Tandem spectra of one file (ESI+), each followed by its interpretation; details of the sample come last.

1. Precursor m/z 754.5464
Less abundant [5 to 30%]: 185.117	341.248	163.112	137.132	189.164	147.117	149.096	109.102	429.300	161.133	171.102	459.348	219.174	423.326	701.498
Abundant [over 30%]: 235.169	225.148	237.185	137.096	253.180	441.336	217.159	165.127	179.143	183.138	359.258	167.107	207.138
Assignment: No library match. No confident formula. Low-mass fragments fit 161.133 C12H17+, 147.117 C11H15+, 137.132 C10H17+, 109.102 C8H13+. Elutes at 8.5 min.

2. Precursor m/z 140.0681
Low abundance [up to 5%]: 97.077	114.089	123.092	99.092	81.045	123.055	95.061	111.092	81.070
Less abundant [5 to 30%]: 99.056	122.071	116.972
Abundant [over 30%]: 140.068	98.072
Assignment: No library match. No confident formula. Low-mass fragments fit 99.056 C4H7N2O+, 81.045 C4H5N2+. Elutes at 8.5 min.

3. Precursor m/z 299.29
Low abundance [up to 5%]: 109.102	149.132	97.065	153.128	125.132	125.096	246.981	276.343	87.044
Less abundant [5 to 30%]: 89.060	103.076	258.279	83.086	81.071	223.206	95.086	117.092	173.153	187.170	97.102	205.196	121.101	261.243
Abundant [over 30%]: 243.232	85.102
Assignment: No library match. No confident formula. Low-mass fragments fit 97.102 C7H13+, 95.086 C7H11+, 89.060 C4H9O2+, 85.102 C6H13+, 83.086 C6H11+, 81.071 C6H9+. Often a marker: 89.060 (polyethylene glycol unit); isomers are possible. Elutes at 8.5 min.

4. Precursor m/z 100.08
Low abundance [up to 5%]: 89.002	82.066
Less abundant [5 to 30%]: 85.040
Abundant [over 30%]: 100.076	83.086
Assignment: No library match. No confident formula. Elutes at 8.5 min.

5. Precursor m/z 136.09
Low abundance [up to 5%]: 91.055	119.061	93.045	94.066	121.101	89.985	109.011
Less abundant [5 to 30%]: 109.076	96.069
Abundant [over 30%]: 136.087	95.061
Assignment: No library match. No confident formula. Low-mass fragments fit 91.055 C7H7+. Elutes at 8.6 min.

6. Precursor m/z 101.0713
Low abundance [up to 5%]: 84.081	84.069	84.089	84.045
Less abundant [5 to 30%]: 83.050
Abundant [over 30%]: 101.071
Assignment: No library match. No confident formula. Low-mass fragments fit 84.045 C4H6NO+. Elutes at 8.5 min.

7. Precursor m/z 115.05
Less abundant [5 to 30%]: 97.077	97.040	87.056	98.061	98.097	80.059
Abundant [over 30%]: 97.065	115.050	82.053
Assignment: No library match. No confident formula. Low-mass fragments fit 97.040 C4H5N2O+, 87.056 C3H7N2O+. Elutes at 8.7 min.

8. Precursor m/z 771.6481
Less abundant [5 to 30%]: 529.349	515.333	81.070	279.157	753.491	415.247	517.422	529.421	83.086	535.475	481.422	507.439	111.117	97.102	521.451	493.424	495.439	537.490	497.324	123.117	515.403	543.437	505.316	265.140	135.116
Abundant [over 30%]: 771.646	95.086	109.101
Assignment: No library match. No confident formula. Low-mass fragments fit 135.116 C10H15+, 123.117 C9H15+, 111.117 C8H15+, 109.101 C8H13+, 97.102 C7H13+, 95.086 C7H11+, 83.086 C6H11+, 81.070 C6H9+. Elutes at 8.5 min.

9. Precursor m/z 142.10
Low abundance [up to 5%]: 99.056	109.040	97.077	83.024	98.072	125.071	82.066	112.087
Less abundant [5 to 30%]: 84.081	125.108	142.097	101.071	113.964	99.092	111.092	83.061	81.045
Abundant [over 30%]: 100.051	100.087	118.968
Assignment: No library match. No confident formula. Low-mass fragments fit 81.045 C4H5N2+. Elutes at 8.6 min.

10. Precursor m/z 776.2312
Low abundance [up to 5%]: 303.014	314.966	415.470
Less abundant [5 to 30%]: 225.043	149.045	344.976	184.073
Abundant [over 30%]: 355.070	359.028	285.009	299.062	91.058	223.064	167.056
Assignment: Likely siloxane background ion. Confidence 0.95. Elutes at 8.6 min.

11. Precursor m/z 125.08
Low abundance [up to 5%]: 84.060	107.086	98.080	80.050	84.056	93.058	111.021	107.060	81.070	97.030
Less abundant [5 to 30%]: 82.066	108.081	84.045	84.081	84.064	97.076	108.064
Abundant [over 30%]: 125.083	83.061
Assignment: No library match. No confident formula. Elutes at 8.7 min.

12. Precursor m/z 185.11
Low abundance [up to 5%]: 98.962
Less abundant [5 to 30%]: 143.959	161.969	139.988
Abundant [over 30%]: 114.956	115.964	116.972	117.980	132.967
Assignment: Likely inorganic or metal-containing ion. Confidence 0.80. Elutes at 8.5 min.

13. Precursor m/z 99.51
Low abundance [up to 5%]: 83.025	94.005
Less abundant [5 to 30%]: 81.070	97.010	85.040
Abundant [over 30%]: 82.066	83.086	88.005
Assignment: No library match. No confident formula. Elutes at 8.5 min.

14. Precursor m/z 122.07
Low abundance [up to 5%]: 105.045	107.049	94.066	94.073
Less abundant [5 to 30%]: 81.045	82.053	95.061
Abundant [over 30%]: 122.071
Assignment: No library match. No confident formula. Low-mass fragments fit 105.045 C6H5N2+, 95.061 C5H7N2+, 81.045 C4H5N2+. Elutes at 8.7 min.

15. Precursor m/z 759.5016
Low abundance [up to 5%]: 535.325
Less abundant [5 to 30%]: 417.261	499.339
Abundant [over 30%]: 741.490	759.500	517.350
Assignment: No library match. No confident formula. Elutes at 8.5 min.

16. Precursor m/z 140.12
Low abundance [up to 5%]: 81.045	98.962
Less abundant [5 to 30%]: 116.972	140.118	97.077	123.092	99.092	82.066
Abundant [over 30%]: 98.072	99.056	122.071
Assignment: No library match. No confident formula. Low-mass fragments fit 123.092 C7H11N2+, 99.092 C5H11N2+, 97.077 C5H9N2+, 82.066 C5H8N+. Elutes at 8.6 min.

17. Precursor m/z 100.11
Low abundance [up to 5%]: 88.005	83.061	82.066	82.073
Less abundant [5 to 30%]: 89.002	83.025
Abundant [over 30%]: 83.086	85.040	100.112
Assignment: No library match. No confident formula. Elutes at 8.6 min.

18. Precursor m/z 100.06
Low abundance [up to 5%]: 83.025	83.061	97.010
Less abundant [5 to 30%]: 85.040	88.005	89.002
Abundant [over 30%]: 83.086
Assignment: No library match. No confident formula. Elutes at 8.4 min.

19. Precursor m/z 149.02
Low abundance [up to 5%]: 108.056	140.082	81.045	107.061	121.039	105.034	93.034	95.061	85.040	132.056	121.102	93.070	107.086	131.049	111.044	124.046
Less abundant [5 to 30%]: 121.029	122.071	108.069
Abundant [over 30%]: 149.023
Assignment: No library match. No confident formula. Low-mass fragments fit 93.034 C6H5O+. Elutes at 8.6 min.

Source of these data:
Source: Streptomyces albus
MS platform: Q Exactive
Preparation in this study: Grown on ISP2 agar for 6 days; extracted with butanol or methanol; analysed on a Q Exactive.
Medium: ISP2 agar
Strain: ATCC 21838
Time: 6 days
Extract: methanol
Project: Streptomyces albus ATCC 21838
